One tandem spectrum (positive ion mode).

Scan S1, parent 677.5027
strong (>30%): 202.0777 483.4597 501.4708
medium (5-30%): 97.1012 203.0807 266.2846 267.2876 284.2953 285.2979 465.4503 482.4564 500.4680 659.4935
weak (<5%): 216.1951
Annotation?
Ion formula probably C36H70NO10+. The selected precursor is its M+1 isotope peak. Observed at 757 s.

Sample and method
Listed for the study as a whole: Synechococcus, environmental samples
Mass spectrometer: Orbitrap Exploris 480
Method: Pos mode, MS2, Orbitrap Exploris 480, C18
Material: DOM extract with medium algal extract (15 ug)
Dataset: DOM Interlab Ring Trial LCMS - Lab 26
Tags: LCMS, DOM, Algal, Interlab
